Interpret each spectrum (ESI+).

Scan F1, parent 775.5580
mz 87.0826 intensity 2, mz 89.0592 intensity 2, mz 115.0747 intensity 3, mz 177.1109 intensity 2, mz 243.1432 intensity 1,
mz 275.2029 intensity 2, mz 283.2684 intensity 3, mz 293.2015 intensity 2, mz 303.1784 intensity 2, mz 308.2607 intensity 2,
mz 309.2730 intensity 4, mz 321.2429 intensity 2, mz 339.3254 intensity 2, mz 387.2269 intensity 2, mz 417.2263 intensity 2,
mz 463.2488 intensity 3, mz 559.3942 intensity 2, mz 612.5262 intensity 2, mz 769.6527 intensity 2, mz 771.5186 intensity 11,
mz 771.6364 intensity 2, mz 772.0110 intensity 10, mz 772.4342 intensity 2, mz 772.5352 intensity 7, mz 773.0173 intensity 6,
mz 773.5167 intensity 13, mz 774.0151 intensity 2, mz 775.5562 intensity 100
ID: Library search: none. No confident formula. Small ions: 89.0592 C4H9O2+. Eluted at 8.4 min.

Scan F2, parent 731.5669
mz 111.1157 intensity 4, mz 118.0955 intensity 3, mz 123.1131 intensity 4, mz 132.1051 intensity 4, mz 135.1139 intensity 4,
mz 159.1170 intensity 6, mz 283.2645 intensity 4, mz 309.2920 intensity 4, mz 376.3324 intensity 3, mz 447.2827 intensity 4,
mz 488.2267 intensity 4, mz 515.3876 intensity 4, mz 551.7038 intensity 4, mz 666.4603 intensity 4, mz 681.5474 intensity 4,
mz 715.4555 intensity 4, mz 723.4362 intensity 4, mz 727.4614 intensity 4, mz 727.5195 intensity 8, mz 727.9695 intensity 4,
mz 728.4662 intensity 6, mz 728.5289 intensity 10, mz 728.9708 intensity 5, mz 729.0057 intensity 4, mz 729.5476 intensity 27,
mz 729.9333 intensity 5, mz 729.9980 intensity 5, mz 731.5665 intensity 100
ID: Best ion formula, uncertain: C41H79O10+. Eluted at 8.7 min.

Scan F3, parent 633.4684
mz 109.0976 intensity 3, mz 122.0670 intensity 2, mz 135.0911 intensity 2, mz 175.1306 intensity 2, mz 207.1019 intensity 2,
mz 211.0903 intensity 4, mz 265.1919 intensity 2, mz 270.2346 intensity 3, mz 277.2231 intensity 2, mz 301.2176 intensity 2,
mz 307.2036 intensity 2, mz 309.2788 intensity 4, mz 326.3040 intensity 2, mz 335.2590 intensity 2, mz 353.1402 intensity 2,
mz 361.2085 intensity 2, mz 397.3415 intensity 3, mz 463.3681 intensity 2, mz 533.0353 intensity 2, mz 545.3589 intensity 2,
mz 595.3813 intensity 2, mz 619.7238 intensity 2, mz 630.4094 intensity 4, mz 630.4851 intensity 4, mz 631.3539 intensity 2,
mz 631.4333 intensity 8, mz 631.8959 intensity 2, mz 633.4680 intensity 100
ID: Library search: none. No confident formula. Small ions: 135.0911 C8H11N2+. Eluted at 8.4 min.

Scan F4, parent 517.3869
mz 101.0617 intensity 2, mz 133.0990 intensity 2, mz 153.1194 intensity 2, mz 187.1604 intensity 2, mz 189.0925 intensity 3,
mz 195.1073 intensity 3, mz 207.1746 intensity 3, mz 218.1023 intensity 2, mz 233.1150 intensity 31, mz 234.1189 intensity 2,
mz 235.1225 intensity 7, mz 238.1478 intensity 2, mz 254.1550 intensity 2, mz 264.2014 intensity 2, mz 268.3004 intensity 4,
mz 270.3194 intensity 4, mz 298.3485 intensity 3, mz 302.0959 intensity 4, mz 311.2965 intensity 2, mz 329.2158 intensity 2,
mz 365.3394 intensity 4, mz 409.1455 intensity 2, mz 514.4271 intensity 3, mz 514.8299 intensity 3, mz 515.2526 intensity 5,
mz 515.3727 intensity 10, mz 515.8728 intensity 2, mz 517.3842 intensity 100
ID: Best ion formula, uncertain: C32H53O5+. A better scan would help confirm this. Eluted at 8.6 min.

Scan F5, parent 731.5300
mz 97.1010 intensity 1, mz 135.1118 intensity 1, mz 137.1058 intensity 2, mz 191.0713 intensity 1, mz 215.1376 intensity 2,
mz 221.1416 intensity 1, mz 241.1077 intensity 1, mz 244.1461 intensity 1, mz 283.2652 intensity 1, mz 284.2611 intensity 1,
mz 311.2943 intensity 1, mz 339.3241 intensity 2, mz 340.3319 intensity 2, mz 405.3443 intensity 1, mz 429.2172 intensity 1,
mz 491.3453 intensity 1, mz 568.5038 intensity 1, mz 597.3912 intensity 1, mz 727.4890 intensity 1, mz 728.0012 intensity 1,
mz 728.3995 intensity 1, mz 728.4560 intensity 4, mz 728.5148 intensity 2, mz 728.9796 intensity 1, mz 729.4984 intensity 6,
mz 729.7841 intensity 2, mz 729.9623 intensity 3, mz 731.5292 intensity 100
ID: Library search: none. No confident formula. Small ions: 135.1118 C5H15N2O2+, 97.1010 C7H13+. Eluted at 8.4 min.

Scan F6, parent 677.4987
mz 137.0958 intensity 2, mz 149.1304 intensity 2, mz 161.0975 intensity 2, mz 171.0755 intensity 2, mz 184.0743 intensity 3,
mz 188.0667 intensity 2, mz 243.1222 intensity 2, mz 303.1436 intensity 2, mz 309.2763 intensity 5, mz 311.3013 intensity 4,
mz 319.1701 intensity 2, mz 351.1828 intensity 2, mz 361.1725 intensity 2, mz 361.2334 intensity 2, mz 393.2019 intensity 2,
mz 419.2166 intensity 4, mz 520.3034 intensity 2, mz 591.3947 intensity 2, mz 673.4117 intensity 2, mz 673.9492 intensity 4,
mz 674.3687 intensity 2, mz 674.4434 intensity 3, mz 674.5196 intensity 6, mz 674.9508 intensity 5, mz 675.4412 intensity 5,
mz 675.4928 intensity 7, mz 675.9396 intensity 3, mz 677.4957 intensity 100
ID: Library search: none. No confident formula. Small ions: 171.0755 C7H11N2O3+, 137.0958 C9H13O+. Eluted at 8.4 min.

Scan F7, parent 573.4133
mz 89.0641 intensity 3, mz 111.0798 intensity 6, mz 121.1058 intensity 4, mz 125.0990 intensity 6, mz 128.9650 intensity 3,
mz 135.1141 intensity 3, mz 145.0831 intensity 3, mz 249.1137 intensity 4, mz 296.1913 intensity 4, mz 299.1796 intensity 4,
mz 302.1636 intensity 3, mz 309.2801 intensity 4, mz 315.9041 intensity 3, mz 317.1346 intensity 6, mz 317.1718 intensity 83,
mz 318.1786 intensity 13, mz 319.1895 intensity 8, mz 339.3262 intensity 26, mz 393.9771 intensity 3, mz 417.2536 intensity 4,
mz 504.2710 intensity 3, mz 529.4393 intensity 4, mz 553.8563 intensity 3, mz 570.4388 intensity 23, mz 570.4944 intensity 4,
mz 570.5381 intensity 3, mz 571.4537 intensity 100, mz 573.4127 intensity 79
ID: Best ion formula, uncertain: C33H58NaO6+. A better scan would help confirm this. Eluted at 8.5 min.

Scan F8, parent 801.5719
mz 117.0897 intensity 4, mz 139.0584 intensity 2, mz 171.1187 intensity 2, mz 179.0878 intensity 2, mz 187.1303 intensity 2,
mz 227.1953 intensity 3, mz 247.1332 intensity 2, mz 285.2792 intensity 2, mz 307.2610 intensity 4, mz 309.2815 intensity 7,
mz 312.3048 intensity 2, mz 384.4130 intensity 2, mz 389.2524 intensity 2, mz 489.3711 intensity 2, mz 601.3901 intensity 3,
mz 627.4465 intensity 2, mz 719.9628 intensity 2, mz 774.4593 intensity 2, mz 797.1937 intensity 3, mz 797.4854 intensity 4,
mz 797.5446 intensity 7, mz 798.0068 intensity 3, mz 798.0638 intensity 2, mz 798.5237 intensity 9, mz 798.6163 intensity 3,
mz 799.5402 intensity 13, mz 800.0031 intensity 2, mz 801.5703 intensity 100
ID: Best ion formula, uncertain: C42H82NaO12+. A better scan would help confirm this. Eluted at 8.7 min.

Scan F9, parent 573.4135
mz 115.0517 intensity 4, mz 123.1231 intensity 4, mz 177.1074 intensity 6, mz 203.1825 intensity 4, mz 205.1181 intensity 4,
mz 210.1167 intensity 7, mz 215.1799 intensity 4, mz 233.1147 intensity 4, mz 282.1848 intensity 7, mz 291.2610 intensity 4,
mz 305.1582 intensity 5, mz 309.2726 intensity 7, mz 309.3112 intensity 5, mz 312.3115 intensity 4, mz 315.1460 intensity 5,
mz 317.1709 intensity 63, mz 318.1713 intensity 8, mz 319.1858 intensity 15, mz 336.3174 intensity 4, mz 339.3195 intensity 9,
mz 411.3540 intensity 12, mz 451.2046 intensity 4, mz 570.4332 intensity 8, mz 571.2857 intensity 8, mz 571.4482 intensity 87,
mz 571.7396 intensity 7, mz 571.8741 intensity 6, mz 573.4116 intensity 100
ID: Best ion formula, uncertain: C35H57O6+. A better scan would help confirm this. Some main peaks are unassigned, so the spectrum may be mixed. Eluted at 8.5 min.

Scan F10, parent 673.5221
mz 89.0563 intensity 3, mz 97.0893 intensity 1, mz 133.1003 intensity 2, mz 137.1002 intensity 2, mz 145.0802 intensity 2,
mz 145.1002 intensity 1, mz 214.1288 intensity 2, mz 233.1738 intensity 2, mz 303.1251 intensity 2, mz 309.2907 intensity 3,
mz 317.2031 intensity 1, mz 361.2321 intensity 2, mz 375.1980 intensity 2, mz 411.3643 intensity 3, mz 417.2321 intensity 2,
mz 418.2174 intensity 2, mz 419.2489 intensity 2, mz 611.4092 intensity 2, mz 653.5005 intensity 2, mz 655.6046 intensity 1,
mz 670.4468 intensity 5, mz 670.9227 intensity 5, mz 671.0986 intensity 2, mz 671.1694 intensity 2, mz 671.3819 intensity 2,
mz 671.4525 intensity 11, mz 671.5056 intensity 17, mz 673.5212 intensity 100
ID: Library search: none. No confident formula. Small ions: 145.1002 C11H13+, 133.1003 C10H13+. Eluted at 8.6 min.

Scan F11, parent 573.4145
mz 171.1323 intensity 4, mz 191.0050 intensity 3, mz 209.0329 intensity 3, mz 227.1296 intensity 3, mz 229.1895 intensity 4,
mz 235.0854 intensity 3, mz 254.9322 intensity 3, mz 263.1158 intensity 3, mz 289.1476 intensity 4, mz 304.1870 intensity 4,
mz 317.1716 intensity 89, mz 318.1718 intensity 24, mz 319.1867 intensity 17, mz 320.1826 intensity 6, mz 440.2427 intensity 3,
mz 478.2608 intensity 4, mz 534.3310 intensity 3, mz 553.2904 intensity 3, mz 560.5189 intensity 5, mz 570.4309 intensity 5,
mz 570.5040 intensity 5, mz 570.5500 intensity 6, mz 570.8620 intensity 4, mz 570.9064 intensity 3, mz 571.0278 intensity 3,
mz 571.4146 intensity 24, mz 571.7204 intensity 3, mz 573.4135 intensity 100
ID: Best ion formula, uncertain: C35H57O6+. A better scan would help confirm this. Eluted at 8.6 min.

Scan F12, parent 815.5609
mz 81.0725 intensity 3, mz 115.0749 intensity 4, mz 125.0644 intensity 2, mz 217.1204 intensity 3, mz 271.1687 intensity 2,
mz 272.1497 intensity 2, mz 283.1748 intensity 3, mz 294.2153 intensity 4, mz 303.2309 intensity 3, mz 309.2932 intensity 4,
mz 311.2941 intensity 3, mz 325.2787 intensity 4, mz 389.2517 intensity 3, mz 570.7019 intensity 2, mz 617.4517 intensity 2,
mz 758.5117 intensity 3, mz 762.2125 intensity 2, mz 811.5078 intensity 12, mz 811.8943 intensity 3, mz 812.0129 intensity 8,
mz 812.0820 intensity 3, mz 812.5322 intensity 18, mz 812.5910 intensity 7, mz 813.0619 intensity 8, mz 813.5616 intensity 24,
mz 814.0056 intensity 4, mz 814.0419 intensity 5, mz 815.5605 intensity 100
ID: Best ion formula, uncertain: C42H82NNaO10P+. The selected precursor is its M+1 isotope peak. Eluted at 8.5 min.

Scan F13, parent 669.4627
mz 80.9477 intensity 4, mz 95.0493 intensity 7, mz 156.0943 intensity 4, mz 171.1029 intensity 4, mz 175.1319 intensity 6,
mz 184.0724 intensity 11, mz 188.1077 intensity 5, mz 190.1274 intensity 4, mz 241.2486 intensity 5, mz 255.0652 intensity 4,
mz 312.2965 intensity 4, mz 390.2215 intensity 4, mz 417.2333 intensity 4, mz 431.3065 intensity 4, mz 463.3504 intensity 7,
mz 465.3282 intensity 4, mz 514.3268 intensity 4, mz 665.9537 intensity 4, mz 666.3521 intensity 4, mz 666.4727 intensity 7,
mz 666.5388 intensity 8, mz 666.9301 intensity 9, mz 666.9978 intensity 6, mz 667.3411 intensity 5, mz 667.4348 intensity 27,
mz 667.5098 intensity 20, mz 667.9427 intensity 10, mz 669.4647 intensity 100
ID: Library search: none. No confident formula. Small ions: 95.0493 C6H7O+. Eluted at 8.8 min.

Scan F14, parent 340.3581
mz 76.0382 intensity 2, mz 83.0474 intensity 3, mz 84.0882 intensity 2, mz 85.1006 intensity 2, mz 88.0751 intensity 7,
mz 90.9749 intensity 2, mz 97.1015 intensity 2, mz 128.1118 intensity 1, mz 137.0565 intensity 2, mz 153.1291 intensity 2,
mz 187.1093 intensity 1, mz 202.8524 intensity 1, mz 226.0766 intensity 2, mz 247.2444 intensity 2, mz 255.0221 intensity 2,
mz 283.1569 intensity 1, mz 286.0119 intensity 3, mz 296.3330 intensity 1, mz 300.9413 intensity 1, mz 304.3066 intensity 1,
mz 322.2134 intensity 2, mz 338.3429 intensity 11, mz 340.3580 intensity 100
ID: The ion is C22H46NO+. A better scan would help confirm this. Eluted at 8.5 min.

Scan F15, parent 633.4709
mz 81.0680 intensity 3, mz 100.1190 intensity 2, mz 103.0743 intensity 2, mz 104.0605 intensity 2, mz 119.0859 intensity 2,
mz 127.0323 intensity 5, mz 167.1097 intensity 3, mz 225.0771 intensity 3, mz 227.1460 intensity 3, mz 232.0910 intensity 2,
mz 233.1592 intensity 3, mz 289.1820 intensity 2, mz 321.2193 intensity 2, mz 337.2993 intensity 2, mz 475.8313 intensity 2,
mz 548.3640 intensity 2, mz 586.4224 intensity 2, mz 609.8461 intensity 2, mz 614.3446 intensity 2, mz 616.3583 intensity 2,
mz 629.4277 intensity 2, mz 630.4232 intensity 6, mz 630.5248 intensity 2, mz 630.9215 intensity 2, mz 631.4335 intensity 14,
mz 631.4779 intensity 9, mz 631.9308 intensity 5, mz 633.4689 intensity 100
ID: Best ion formula, uncertain: C38H65O7+. A better scan would help confirm this. Eluted at 8.5 min.
